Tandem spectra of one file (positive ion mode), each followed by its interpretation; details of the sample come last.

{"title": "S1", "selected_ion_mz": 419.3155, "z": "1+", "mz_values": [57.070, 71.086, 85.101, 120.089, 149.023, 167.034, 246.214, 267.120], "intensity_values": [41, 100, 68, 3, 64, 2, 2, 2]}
Formula candidates: C26H43O4+, score 0.84. Under C26H43O4+: assigned ions: 149.023 C8H5O3+, 85.101 C6H13+, 71.086 C5H11+, 57.070 C4H9+. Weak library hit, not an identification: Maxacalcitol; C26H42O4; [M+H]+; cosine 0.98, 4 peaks. tR 621 s.

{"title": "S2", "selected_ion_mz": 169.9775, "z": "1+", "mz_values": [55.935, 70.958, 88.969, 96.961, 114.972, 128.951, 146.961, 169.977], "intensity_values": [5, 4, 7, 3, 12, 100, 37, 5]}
Reads as inorganic or metal-containing ion. tR 604 s.

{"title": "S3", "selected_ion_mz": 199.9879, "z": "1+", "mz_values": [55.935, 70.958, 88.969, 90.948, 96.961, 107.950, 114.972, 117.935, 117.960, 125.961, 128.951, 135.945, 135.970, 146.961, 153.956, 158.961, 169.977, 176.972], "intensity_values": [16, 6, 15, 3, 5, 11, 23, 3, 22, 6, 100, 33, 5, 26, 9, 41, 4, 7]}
Reads as inorganic or metal-containing ion. tR 525 s.

{"title": "S4", "selected_ion_mz": 512.3338, "z": "1+", "mz_values": [57.034, 60.081, 86.097, 104.107, 125.000, 184.074, 494.321, 496.446, 512.336], "intensity_values": [4, 6, 20, 91, 5, 100, 3, 2, 13], "ann": ["", "C3H10N+", "C5H12N+", "C5H14NO+", "C2H6O4P+", "C5H15NO4P+", "", "", "precursor"]}
Tentatively the lipid LPC 16:0;O (C24H50NO8P, [M+H]+). tR 568 s.

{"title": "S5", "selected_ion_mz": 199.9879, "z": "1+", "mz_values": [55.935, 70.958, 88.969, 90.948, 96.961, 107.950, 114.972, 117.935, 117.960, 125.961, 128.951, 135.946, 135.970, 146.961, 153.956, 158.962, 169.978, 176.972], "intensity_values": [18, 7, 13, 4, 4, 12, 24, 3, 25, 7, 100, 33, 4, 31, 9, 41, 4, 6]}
Reads as inorganic or metal-containing ion. tR 551 s.

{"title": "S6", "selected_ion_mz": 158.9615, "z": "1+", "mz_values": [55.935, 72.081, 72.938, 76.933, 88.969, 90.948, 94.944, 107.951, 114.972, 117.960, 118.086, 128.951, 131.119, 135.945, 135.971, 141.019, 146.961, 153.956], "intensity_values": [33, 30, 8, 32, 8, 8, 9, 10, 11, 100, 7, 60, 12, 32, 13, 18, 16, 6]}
Reads as inorganic or metal-containing ion. tR 483 s.

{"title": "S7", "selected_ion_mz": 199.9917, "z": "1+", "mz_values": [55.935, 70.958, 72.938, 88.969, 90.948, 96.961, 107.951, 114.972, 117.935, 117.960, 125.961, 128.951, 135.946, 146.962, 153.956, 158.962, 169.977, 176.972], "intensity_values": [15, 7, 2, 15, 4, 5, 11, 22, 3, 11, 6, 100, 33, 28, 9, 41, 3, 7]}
Reads as inorganic or metal-containing ion. tR 432 s.

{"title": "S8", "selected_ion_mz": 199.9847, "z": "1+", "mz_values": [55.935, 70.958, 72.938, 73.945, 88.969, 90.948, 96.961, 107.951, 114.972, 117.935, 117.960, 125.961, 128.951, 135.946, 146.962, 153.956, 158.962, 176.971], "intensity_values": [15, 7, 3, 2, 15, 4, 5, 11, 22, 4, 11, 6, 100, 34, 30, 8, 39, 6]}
Reads as inorganic or metal-containing ion. tR 425 s.

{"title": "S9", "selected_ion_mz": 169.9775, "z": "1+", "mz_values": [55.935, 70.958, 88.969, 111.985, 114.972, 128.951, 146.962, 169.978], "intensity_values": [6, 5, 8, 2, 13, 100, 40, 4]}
Reads as inorganic or metal-containing ion. tR 474 s.

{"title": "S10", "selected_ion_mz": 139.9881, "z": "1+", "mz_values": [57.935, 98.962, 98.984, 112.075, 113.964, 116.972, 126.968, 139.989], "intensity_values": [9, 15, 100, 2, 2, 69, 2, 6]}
Reads as inorganic or metal-containing ion. tR 600 s.

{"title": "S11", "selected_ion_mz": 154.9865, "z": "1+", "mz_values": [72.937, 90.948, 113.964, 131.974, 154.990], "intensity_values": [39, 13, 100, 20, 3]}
Reads as inorganic or metal-containing ion. tR 451 s.

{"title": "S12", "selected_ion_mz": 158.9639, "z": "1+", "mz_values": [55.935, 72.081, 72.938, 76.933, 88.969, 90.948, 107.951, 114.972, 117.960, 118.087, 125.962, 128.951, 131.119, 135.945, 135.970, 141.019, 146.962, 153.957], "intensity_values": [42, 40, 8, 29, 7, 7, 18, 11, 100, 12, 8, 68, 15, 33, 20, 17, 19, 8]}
Reads as inorganic or metal-containing ion. tR 458 s.

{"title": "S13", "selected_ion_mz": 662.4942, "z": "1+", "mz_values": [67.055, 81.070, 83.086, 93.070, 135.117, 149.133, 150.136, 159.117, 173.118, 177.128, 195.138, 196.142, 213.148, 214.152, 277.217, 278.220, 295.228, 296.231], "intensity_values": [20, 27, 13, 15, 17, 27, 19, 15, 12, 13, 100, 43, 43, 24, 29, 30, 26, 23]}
Small ions: 173.118 C9H17O3+, 159.117 C12H15+, 149.133 C11H17+, 135.117 C10H15+, 93.070 C7H9+, 83.086 C6H11+, 81.070 C6H9+, 67.055 C5H7+. No confident formula. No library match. tR 491 s.

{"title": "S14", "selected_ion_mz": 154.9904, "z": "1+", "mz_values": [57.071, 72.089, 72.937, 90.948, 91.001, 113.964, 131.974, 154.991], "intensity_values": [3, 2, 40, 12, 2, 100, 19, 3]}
Reads as inorganic or metal-containing ion. tR 544 s.

{"title": "S15", "selected_ion_mz": 158.1541, "z": "1+", "mz_values": [57.070, 70.066, 78.997, 84.044, 88.076, 97.008, 102.091, 106.992, 112.075, 115.964, 125.003, 126.047, 158.154], "intensity_values": [6, 1, 3, 3, 1, 5, 28, 13, 1, 1, 12, 1, 100], "ann": ["C4H9+", "", "", "", "C4H10NO+ (loss of C5H10)", "", "C5H12NO+ (loss of C4H8)", "", "", "", "", "", "precursor"]}
C9H20NO+; most likely C9H19NO as [M+H]+. No structure assigned. tR 505 s.

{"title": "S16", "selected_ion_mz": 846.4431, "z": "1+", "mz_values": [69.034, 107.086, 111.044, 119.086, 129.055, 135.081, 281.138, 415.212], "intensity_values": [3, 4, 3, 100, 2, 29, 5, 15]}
Small ions: 135.081 C9H11O+, 119.086 C9H11+. No confident formula. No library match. tR 620 s.

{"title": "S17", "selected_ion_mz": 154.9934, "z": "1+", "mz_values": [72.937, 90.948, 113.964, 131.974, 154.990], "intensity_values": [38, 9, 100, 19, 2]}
Reads as inorganic or metal-containing ion. tR 432 s.

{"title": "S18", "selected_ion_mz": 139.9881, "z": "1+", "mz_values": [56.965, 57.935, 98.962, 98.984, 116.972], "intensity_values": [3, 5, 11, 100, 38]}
Reads as inorganic or metal-containing ion. tR 501 s.

{"title": "S19", "selected_ion_mz": 678.5158, "z": "1+", "mz_values": [67.055, 81.070, 93.070, 95.086, 109.101, 133.101, 135.117, 149.133, 151.112, 155.107, 159.117, 173.117, 177.128, 189.112, 195.138, 213.149, 277.217, 295.227], "intensity_values": [8, 13, 9, 8, 8, 8, 10, 30, 9, 17, 11, 24, 11, 10, 100, 71, 35, 32], "ann": ["C5H7+", "C6H9+", "C7H9+", "C7H11+", "C8H13+", "C10H13+", "C10H15+", "C11H17+", "C10H15O+", "C9H15O2+", "C12H15+", "C9H17O3+", "C12H17O+", "C9H17O4+", "C12H19O2+", "C12H21O3+", "C18H29O2+", "C18H31O3+"]}
C36H72NO10+; most likely C36H68O10 as [M+NH4]+. No structure assigned. tR 491 s.

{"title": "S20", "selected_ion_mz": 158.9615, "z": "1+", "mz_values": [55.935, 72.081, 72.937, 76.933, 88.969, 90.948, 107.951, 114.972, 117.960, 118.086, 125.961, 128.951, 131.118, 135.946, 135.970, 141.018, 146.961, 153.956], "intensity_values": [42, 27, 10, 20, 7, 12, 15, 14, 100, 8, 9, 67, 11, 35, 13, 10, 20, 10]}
Reads as inorganic or metal-containing ion. tR 427 s.

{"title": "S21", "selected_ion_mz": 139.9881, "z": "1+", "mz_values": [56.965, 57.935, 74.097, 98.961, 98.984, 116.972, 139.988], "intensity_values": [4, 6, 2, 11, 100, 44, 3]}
Reads as inorganic or metal-containing ion. tR 546 s.

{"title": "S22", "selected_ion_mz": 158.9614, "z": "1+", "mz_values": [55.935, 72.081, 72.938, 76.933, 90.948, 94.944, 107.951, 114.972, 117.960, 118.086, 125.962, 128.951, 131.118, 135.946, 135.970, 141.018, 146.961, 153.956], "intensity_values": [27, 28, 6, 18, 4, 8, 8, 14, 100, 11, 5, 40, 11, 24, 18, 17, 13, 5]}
Reads as inorganic or metal-containing ion. tR 533 s.

{"title": "S23", "selected_ion_mz": 332.2802, "z": "1+", "mz_values": [67.055, 71.086, 81.070, 85.101, 95.086, 99.081, 109.101, 113.096, 119.086, 123.117, 133.101, 137.132, 147.117, 149.133, 161.133, 163.148, 261.222, 279.232], "intensity_values": [19, 11, 28, 17, 30, 12, 12, 18, 11, 8, 10, 12, 10, 8, 8, 7, 12, 100], "ann": ["C5H7+", "C5H11+", "C6H9+", "C6H13+", "C7H11+", "C6H11O+", "C8H13+", "C7H13O+", "C9H11+", "C9H15+", "C10H13+", "C10H17+", "C11H15+", "C11H17+", "C12H17+", "C12H19+", "C18H29O+ (loss of H9NO3)", "C18H31O2+ (loss of 2 H2O + NH3)"]}
C18H38NO4+; most likely C18H34O4 as [M+NH4]+. No structure assigned. tR 622 s.

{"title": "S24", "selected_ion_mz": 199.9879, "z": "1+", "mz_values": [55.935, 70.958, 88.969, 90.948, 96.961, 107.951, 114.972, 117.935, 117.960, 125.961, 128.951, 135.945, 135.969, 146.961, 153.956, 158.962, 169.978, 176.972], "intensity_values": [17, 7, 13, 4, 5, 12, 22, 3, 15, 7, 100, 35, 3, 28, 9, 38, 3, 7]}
Reads as inorganic or metal-containing ion. tR 468 s.

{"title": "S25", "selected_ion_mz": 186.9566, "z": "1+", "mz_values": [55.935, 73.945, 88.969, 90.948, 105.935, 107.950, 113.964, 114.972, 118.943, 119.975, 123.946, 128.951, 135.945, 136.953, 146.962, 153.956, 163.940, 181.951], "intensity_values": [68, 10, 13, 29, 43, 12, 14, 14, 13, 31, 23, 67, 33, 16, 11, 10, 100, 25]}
Reads as inorganic or metal-containing ion. tR 428 s.

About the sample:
Instrument: Q Exactive
Extract: methanol-water 1:1
Material: Burger
Method: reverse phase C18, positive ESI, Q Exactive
Project: Burger ingredients common human diet
